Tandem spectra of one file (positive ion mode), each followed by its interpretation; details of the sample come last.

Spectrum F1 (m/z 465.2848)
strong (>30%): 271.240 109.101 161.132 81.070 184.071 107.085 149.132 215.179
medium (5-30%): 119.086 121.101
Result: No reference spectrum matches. No formula scored well. By mass alone: 161.132 C12H17+, 149.132 C11H17+, 121.101 C9H13+, 119.086 C9H11+, 109.101 C8H13+, 81.070 C6H9+.

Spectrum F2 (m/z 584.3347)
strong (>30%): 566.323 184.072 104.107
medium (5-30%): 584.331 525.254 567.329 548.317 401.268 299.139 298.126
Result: Ion C30H51NO8P+, likely [M+H]+ of C30H50NO8P; structure open. Class: Glycerophospholipids. (p = 0.89).
Annotated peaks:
584.331: precursor
567.329: C30H50NO7P+•
566.323: C30H49NO7P+
401.268: C25H37O4+
299.139: C15H24O4P+
184.072: C5H15NO4P+
104.107: C5H14NO+

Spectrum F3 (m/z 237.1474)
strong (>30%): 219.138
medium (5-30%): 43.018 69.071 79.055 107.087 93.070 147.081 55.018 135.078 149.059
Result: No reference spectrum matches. Ranked ion formulas (unconfirmed): C14H21O3+, score 0.84. Top candidate: [M+H]+ of C14H20O3. Assuming C14H21O3+: main product ions: 219.138 C14H19O2+, 149.059 C9H9O2+, 147.081 C10H11O+, 93.070 C7H9+, 69.071 C5H9+, 55.018 C3H3O+, 43.018 C2H3O+.

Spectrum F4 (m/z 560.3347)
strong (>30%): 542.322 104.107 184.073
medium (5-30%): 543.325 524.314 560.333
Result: Probably LPC 20:4;O, C28H50NO8P, as [M+H]+. (p = 0.80).
Annotated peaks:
560.333: precursor
542.322: C28H49NO7P+
524.314: C28H47NO6P+
184.073: C5H15NO4P+
104.107: C5H14NO+

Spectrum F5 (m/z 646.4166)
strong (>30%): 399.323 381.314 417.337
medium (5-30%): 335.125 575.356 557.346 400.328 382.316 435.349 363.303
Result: Ion C33H60NO11+, likely [M+NH4]+ of C33H56O11; structure open.

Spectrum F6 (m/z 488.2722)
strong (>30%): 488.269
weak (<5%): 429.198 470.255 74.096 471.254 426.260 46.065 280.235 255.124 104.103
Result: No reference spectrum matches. No formula scored well. Losses from the precursor: C3H9N to 429.198. By mass alone: 74.096 C4H12N+, 46.065 C2H8N+.

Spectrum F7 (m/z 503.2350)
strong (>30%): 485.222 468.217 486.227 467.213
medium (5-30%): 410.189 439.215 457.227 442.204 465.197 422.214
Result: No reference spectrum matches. No formula scored well. Losses from the precursor: H2O to 485.222, 2 H2O to 467.213, CH2O2 to 457.227.

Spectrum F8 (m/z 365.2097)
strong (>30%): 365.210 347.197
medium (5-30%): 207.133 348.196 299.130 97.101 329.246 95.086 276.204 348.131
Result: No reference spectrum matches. No formula scored well. By mass alone: 97.101 C7H13+.

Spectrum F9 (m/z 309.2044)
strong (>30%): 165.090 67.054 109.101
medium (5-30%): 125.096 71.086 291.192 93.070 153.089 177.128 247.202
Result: Ion C18H29O4+, likely [M+H]+ of C18H28O4; structure open. (p = 0.90).
Annotated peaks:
177.128: C12H17O+
165.090: C10H13O2+
125.096: C8H13O+
109.101: C8H13+
93.070: C7H9+
71.086: C5H11+
67.054: C5H7+

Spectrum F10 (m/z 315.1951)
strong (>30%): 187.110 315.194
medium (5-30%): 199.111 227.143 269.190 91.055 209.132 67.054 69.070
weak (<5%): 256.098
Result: [M+H]+ of C20H26O3; best candidate, uncertain: CC(C)c1ccc2c(c1)C(=O)CC1C(C)(C(=O)O)CCCC21C.

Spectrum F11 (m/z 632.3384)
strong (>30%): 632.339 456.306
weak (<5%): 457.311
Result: [M+Na]+ of C32H51NO10; a weak lead is CC(CCC(=O)NCC(=O)O)C1CCC2C3CCC4CC(OC5OC(C(=O)O)C(O)C(O)C5O)CCC4(C)C3CCC12C or something close to it. Class: Steroids and steroid derivatives. (p = 0.51).
Annotated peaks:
632.339: precursor
456.306: C26H43NNaO4+
Candidates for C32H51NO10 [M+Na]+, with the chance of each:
40% CC(CCC(=O)NCC(=O)O)C1CCC2C3CCC4CC(OC5OC(C(=O)O)C(O)C(O)C5O)CCC4(C)C3CCC12C
60% other

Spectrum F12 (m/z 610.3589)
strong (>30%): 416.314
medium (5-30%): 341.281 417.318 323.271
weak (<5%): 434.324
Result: [M+H]+ of C32H51NO10; a weak lead is CC(CCC(=O)NCC(=O)O)C1CCC2C3CCC4CC(OC5OC(C(=O)O)C(O)C(O)C5O)CCC4(C)C3CCC12C or something close to it. Class: Steroids and steroid derivatives. (p = 0.59).
Annotated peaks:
416.314: C26H42NO3+
323.271: C24H35+
Candidates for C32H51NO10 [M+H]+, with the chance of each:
59% CC(CCC(=O)NCC(=O)O)C1CCC2C3CCC4CC(OC5OC(C(=O)O)C(O)C(O)C5O)CCC4(C)C3CCC12C
41% other

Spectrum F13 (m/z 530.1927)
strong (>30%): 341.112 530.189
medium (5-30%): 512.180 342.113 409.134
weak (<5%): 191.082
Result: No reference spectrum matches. Ranked ion formulas (unconfirmed): C24H33N3NaO7S+, score 0.54. Top candidate: [M+Na]+ of C24H33N3O7S. Assuming C24H33N3NaO7S+: peaks explained: 512.180 C24H31N3NaO6S+, 341.112 C18H17N2O5+, 191.082 C10H11N2O2+. Losses from the precursor: H2O to 512.180.

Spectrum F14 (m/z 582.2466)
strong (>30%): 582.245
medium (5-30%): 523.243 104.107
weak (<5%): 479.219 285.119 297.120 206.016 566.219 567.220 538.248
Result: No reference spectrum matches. No formula scored well. By mass alone: 104.107 C5H14NO+. Often a marker: 104.107 (choline); isomers are possible.

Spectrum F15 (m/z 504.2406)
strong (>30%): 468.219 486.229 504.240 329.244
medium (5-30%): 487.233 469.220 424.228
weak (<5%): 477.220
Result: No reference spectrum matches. No formula scored well. Losses from the precursor: H2O to 486.229, 2 H2O to 468.219.

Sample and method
Organism: Homo sapiens
Acquired on: 6545 Q-TOF LC/MS
Study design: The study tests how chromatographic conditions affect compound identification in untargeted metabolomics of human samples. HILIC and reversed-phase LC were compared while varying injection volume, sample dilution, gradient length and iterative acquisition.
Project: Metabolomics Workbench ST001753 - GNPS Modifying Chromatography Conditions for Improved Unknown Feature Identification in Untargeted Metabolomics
